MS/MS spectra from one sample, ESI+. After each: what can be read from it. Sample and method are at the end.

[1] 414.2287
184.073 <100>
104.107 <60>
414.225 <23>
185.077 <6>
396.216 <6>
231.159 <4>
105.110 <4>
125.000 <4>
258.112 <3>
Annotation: A weak lead: LPC 9:0;O, C17H36NO8P, [M+H]+. (p = 0.85). tR 11.4 min.
Assigned peaks: 104.107 C5H14NO+; 184.073 C5H15NO4P+; 414.225 C17H37NO8P+ precursor

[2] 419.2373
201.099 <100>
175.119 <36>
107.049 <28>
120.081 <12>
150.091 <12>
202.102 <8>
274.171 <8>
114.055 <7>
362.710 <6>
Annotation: Low-mass fragments fit 150.091 C9H12NO+, 120.081 C8H10N+, 114.055 C5H8NO2+, 107.049 C7H7O+. tR 13.0 min.

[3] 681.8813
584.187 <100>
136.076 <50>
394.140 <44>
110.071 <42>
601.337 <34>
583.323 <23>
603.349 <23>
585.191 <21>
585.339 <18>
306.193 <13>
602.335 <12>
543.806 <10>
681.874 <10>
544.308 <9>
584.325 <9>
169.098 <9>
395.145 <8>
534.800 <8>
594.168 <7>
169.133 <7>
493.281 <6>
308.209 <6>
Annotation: Low-mass fragments fit 136.076 C8H10NO+, 110.071 C5H8N3+. Commonly read as 136.076 (tyrosine immonium), 110.071 (histidine immonium), though other structures fit. tR 12.0 min.

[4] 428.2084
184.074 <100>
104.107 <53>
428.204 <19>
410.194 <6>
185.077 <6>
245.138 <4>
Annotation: Probably LPC 9:1;O2, C17H34NO9P, as [M+H]+. (p = 0.76). tR 11.2 min.
Assigned peaks: 104.107 C5H14NO+; 184.074 C5H15NO4P+; 245.138 C12H21O5+; 410.194 C17H33NO8P+ (H2O lost); 428.204 C17H35NO9P+ precursor

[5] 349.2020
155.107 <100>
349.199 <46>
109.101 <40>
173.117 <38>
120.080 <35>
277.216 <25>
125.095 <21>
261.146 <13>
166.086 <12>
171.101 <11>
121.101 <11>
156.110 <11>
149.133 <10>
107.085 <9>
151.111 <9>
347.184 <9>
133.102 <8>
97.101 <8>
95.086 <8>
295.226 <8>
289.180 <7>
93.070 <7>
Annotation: Low-mass fragments fit 155.107 C9H15O2+, 149.133 C11H17+, 133.102 C10H13+, 121.101 C9H13+, 120.080 C8H10N+, 109.101 C8H13+, 107.085 C8H11+, 97.101 C7H13+, 95.086 C7H11+, 93.070 C7H9+. Commonly read as 120.080 (phenylalanine immonium), though other structures fit. tR 19.2 min.

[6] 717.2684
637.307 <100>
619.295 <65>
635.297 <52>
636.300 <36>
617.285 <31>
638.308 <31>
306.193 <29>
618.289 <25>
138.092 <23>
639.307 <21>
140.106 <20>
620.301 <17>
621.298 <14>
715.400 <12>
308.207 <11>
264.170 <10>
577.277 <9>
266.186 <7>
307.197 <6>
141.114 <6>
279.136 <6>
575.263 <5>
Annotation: Losses from the precursor: SO3 to 637.307. Low-mass fragments fit 138.092 C8H12NO+. tR 12.9 min.

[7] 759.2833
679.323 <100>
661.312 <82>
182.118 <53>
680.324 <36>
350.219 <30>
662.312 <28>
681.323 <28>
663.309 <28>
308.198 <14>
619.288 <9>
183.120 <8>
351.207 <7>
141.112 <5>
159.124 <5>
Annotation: Ion C32H48ClN6O11S+, likely [M+H]+ of C32H47ClN6O11S; structure open. (p = 0.88). tR 15.0 min.
Assigned peaks: 141.112 C6H13N4+; 159.124 C6H15N4O+; 182.118 C10H16NO2+; 661.312 C32H46ClN6O7+ (H2O4S lost); 662.312 C32H46N4O11+•; 679.323 C32H48ClN6O8+ (SO3 lost)

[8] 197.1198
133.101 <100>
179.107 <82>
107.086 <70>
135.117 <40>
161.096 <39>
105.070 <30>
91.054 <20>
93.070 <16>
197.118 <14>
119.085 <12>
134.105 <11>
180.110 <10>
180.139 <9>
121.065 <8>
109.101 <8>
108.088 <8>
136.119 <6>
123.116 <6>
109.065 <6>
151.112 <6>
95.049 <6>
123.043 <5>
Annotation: Likely Loliolide, CC1(C)CC(O)CC2(C)OC(=O)C=C12 (C11H16O3, [M+H]+). (p = 0.84). tR 11.7 min.
Candidates for C11H16O3 [M+H]+, with the chance of each: 84% Loliolide, CC1(C)CC(O)CC2(C)OC(=O)C=C12; 16% other
Assigned peaks: 91.054 C7H7+; 93.070 C7H9+; 95.049 C6H7O+; 105.070 C8H9+ (C3H8O3 lost); 107.086 C8H11+ (C3H6O3 lost); 109.065 C7H9O+ (C4H8O2 lost); 109.101 C8H13+ (C3H4O3 lost); 119.085 C9H11+ (C2H6O3 lost); 121.065 C8H9O+ (C3H8O2 lost); 123.043 C7H7O2+ (C4H10O lost); 123.116 C9H15+ (C2H2O3 lost); 133.101 C10H13+ (CH2O2 + H2O lost); 135.117 C10H15+ (CH2O3 lost); 151.112 C10H15O+ (CH2O2 lost); 161.096 C11H13O+ (2 H2O lost); 179.107 C11H15O2+ (H2O lost); 197.118 C11H17O3+ precursor

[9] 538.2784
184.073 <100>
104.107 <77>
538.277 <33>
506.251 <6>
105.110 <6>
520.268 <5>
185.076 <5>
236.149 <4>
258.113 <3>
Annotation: Ranked ion formulas (unconfirmed): C26H40N3O9+, score 0.12. Low-mass fragments fit 104.107 C5H14NO+. Commonly read as 104.107 (choline), though other structures fit. tR 16.7 min.

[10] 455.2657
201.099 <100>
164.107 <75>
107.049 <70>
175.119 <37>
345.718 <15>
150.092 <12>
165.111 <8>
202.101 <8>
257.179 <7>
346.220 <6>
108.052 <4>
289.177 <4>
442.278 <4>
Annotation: Low-mass fragments fit 164.107 C10H14NO+, 150.092 C9H12NO+, 107.049 C7H7O+. tR 13.9 min.

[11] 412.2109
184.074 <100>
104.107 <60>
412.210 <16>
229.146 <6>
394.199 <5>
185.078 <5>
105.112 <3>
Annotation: A weak lead: LPC 9:1;O, C17H34NO8P, [M+H]+. (p = 0.51). tR 11.0 min.
Assigned peaks: 104.107 C5H14NO+; 184.074 C5H15NO4P+; 394.199 C17H33NO7P+ (H2O lost); 412.210 C17H35NO8P+ precursor

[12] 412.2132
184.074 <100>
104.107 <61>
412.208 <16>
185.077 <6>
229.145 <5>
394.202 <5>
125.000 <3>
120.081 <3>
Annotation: A weak lead: LPC 9:1;O, C17H34NO8P, [M+H]+. (p = 0.51). tR 11.2 min.
Assigned peaks: 104.107 C5H14NO+; 184.074 C5H15NO4P+; 412.208 C17H35NO8P+ precursor

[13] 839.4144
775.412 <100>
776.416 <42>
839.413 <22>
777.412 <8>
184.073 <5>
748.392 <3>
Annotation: Ion C39H60N8NaO9S+, likely [M+Na]+ of C39H60N8O9S; structure open. Class: Carboxylic acids and derivatives. (p = 0.85). tR 18.8 min.
Assigned peaks: 184.073 C10H11NNaO+; 839.413 C39H60N8NaO9S+ precursor

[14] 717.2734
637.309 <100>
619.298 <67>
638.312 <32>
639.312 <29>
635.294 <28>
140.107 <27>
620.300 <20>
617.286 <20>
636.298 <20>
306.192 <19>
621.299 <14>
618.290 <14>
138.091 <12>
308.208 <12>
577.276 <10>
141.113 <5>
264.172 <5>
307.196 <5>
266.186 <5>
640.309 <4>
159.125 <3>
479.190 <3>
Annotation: Losses from the precursor: SO3 to 637.309. Low-mass fragments fit 140.107 C8H14NO+, 138.091 C8H12NO+. tR 12.5 min.

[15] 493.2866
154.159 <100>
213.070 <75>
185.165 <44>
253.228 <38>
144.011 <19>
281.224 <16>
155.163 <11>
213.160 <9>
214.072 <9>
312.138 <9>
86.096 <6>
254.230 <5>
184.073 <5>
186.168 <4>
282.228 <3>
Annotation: Low-mass fragments fit 154.159 C10H20N+, 86.096 C5H12N+. tR 12.6 min.

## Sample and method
Source given for the study: freshwater phytoplankton environmental sample
Instrument: impact
Sample: extract: 75% methanol in water; setting: eutrophic fishpond; material: plankton net biomass from pond surface water; method: C18 reversed-phase, ESI positive, Bruker Impact HD QTOF
Title: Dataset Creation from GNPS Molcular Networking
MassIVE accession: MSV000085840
